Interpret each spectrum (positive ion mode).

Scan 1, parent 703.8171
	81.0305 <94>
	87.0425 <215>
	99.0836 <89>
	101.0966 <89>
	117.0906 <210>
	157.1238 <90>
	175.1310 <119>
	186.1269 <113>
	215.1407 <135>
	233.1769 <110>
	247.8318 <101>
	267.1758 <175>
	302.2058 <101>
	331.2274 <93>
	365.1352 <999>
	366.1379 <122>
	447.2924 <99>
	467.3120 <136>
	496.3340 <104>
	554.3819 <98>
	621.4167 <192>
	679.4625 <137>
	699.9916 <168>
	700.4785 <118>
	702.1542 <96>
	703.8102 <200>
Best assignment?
Fragments with one fitting formula: 117.0906 C6H13O2+, 101.0966 C6H13O+. tR 10.5 min.

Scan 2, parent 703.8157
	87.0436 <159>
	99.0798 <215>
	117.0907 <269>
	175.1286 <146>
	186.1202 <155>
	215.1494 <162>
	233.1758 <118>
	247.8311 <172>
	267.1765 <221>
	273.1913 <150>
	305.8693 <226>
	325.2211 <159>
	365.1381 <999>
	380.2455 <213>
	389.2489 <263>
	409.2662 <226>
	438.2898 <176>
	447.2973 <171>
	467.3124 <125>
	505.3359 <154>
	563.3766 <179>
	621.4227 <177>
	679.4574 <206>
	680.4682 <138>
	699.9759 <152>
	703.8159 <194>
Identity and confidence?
Fragments with one fitting formula: 117.0907 C6H13O2+, 87.0436 C4H7O2+. tR 10.5 min.

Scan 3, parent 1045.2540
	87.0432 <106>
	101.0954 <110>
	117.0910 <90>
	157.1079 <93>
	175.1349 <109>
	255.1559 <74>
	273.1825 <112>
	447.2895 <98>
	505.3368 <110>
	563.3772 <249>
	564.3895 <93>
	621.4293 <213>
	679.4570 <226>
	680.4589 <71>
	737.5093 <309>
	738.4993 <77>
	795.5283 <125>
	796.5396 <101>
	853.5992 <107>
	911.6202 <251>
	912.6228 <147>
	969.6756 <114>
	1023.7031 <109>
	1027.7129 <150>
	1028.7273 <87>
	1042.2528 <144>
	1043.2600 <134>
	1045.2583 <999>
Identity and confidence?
Fragments with one fitting formula: 157.1079 C6H13N4O+, 117.0910 C6H13O2+, 87.0432 C4H7O2+. tR 10.6 min.

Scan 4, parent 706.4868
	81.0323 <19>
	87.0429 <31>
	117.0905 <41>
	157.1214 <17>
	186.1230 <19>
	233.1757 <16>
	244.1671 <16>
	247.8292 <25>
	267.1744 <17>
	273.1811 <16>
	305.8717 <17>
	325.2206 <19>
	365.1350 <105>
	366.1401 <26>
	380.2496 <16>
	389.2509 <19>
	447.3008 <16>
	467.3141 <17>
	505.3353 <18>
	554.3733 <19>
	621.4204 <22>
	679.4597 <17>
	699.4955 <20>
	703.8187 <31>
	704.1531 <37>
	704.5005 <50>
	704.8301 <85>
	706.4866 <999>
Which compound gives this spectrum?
Fragments with one fitting formula: 87.0429 C4H7O2+. tR 10.5 min.

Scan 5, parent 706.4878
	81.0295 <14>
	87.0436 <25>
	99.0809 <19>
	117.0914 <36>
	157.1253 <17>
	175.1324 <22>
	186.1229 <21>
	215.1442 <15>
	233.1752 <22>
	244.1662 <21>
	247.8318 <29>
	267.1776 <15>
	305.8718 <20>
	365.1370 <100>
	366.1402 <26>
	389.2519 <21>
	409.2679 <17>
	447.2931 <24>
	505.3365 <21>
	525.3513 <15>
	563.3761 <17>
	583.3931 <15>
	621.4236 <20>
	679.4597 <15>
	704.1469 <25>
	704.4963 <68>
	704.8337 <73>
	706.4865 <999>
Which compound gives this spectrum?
Fragments with one fitting formula: 117.0914 C6H13O2+, 99.0809 C6H11O+, 87.0436 C4H7O2+. tR 10.5 min.

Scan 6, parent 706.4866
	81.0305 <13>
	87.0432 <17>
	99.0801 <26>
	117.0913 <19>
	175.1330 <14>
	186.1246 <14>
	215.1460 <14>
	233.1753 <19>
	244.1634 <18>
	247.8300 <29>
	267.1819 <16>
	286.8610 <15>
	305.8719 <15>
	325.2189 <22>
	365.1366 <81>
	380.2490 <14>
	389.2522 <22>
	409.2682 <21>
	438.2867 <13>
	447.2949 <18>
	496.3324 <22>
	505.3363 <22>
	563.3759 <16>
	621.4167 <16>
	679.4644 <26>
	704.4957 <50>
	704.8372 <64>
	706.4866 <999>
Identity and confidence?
Fragments with one fitting formula: 117.0913 C6H13O2+, 99.0801 C6H11O+, 87.0432 C4H7O2+. tR 10.6 min.

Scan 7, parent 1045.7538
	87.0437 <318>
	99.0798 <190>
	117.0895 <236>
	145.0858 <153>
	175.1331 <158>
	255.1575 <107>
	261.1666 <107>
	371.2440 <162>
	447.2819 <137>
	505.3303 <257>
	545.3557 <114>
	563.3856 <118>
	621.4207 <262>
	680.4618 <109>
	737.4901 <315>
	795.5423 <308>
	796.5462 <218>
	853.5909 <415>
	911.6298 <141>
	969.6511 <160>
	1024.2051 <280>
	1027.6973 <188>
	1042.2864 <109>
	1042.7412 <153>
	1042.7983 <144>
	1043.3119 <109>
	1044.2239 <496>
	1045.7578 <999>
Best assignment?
Fragments with one fitting formula: 145.0858 C7H13O3+, 87.0437 C4H7O2+. tR 10.5 min.

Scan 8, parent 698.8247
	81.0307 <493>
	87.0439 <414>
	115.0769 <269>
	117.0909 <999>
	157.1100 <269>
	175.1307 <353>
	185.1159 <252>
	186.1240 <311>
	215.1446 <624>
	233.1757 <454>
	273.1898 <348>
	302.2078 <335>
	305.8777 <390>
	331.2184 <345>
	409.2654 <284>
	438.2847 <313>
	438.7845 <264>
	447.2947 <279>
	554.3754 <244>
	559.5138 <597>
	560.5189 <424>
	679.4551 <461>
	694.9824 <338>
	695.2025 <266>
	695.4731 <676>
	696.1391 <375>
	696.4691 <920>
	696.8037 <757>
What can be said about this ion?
Fragments with one fitting formula: 117.0909 C6H13O2+, 87.0439 C4H7O2+. tR 10.5 min.

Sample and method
Organism: Homo sapiens
Mass spectrometer: maXis
Material: feces
Data set: Danone fermentation study
